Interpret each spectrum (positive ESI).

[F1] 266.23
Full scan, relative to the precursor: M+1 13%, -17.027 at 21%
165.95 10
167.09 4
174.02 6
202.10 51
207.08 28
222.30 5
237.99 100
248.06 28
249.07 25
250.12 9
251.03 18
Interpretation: Ion formula probably C13H32NO4+. The call may need more than this one scan. Retention 1014 s. CE 35.

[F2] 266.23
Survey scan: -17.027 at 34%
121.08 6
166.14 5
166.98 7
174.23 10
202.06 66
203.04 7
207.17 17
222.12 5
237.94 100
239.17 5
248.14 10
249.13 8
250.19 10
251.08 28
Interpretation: Ion formula probably C13H32NO4+. The call may need more than this one scan. Retention 1071 s. CE 35.

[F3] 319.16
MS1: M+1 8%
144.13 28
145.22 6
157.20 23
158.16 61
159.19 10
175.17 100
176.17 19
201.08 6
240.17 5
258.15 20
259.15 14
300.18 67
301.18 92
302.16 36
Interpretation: Ion formula probably C12H23N4O6+. The call may need more than this one scan. Retention 1115 s. CE 35.
Possible structures for C12H22N4O6 [M+H]+ (probability): Imidazolone A, NC(CCCN=C1NC(=O)C(CC(O)C(O)CO)N1)C(=O)O, p=11%; NC1=NC(CC(O)C(O)CO)C(=O)N1CCCC(N)C(=O)O, p=5%; none of these, p=84%

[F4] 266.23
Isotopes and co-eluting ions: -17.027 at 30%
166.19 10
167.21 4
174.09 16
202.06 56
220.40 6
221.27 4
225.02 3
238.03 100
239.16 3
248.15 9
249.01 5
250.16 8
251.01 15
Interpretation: Ion formula probably C13H32NO4+. The call may need more than this one scan. Retention 1132 s. CE 35.

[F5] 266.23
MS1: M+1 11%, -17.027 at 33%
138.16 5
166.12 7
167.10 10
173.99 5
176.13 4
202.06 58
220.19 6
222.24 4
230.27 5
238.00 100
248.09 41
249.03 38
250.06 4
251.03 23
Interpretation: Ion formula probably C13H32NO4+. The call may need more than this one scan. Retention 1240 s. CE 35.

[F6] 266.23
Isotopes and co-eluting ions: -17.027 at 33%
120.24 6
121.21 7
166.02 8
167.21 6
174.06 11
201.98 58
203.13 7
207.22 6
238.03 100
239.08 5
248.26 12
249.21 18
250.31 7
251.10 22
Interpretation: Ion formula probably C13H32NO4+. The call may need more than this one scan. Retention 1076 s. CE 35.

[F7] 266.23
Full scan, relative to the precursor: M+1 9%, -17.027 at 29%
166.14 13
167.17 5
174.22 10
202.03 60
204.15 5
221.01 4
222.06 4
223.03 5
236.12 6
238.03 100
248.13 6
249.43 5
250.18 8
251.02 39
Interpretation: Ion formula probably C13H32NO4+. The call may need more than this one scan. Retention 1179 s. CE 35.

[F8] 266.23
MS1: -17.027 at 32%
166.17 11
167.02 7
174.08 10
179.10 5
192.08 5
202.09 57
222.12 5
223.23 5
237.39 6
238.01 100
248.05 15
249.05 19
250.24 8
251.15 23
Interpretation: Ion formula probably C13H32NO4+. The call may need more than this one scan. Retention 982 s. CE 35.

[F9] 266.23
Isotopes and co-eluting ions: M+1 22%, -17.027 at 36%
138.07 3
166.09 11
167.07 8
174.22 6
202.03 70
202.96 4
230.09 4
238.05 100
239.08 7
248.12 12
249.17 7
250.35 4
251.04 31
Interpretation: Ion formula probably C13H32NO4+. The call may need more than this one scan. Retention 963 s. CE 35.

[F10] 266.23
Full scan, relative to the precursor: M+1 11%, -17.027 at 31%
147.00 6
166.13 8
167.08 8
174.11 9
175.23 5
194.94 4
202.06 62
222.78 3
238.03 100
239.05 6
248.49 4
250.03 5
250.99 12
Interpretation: Ion formula probably C13H32NO4+. The call may need more than this one scan. Retention 1084 s. CE 35.

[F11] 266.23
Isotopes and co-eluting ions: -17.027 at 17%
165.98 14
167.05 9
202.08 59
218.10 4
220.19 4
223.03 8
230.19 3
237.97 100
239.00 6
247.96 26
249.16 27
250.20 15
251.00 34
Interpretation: Ion formula probably C13H32NO4+. The call may need more than this one scan. Retention 1238 s. CE 35.

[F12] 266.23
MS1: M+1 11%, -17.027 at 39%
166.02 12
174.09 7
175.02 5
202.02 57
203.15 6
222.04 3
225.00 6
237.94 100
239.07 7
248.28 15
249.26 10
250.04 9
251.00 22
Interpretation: Ion formula probably C13H32NO4+. The call may need more than this one scan. Retention 965 s. CE 35.

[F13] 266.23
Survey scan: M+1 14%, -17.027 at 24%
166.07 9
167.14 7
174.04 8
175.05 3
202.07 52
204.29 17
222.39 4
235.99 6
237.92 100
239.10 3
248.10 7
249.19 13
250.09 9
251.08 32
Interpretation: Ion formula probably C13H32NO4+. The call may need more than this one scan. Retention 1181 s. CE 35.

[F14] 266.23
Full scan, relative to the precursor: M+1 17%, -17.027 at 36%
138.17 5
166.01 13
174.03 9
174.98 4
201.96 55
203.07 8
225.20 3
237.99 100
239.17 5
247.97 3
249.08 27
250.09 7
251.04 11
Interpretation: Ion formula probably C13H32NO4+. The call may need more than this one scan. Retention 952 s. CE 35.

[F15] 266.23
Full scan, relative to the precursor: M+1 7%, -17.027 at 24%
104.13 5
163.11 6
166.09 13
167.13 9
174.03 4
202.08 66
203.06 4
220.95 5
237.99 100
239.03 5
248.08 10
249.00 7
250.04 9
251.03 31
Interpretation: Ion formula probably C13H32NO4+. The call may need more than this one scan. Retention 1192 s. CE 35.

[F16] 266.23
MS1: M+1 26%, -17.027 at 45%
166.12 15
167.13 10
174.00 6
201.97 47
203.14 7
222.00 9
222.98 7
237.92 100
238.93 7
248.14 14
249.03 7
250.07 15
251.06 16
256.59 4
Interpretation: Ion formula probably C13H32NO4+. The call may need more than this one scan. Retention 980 s. CE 35.

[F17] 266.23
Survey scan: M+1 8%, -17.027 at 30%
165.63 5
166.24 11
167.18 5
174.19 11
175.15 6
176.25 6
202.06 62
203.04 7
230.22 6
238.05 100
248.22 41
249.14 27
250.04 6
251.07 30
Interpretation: Ion formula probably C13H32NO4+. The call may need more than this one scan. Retention 1243 s. CE 35.

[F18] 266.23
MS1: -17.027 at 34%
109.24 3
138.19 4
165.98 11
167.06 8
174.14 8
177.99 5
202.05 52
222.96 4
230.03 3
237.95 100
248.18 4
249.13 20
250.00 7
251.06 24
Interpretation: Ion formula probably C13H32NO4+. The call may need more than this one scan. Retention 1283 s. CE 35.

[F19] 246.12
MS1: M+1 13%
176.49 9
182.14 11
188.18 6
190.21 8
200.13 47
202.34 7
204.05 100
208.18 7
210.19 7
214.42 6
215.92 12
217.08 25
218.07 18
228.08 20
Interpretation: Ion formula probably C13H16N3O2+. The call may need more than this one scan. Retention 1028 s. CE 35.

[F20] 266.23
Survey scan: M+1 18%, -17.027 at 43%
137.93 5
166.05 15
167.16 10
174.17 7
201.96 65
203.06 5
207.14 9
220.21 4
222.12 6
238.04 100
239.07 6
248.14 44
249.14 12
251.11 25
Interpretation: Ion formula probably C13H32NO4+. The call may need more than this one scan. Retention 1012 s. CE 35.

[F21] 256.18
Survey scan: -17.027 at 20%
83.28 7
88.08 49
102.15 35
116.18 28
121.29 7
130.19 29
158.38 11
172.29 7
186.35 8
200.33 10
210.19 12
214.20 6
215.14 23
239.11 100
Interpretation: Ion formula probably C11H22N5O2+. The call may need more than this one scan. Retention 961 s. CE 35.

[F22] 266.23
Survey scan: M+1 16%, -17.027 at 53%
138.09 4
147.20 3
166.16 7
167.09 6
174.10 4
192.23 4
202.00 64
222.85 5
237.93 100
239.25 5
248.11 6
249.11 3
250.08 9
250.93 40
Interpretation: Ion formula probably C13H32NO4+. The call may need more than this one scan. Retention 1274 s. CE 35.

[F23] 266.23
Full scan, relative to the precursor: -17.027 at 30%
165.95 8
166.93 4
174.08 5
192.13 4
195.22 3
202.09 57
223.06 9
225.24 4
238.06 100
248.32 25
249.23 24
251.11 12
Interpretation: Ion formula probably C13H32NO4+. The call may need more than this one scan. Retention 1005 s. CE 35.

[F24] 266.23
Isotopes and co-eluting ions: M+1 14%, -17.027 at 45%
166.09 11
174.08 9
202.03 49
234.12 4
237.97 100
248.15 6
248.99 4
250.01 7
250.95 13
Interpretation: Ion formula probably C13H32NO4+. The call may need more than this one scan. Retention 1207 s. CE 35.

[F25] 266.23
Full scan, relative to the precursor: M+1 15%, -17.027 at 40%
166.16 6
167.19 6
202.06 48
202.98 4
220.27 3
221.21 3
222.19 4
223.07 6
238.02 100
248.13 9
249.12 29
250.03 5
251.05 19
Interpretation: Ion formula probably C13H32NO4+. The call may need more than this one scan. Retention 957 s. CE 35.

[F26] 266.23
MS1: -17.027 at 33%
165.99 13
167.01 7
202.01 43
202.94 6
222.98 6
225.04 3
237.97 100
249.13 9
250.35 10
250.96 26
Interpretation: Ion formula probably C13H32NO4+. The call may need more than this one scan. Retention 1277 s. CE 35.

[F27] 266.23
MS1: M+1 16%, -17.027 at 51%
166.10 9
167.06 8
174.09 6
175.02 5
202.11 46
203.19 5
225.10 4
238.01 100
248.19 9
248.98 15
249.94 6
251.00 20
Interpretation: Ion formula probably C13H32NO4+. The call may need more than this one scan. Retention 1082 s. CE 35.

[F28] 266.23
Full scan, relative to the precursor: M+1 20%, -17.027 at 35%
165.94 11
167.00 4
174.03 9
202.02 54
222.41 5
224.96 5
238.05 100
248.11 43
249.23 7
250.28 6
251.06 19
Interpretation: Ion formula probably C13H32NO4+. The call may need more than this one scan. Retention 1010 s. CE 35.

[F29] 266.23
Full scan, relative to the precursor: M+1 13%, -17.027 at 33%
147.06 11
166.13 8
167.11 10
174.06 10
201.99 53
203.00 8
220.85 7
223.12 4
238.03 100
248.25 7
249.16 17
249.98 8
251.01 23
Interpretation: Ion formula probably C13H32NO4+. The call may need more than this one scan. Retention 1089 s. CE 35.
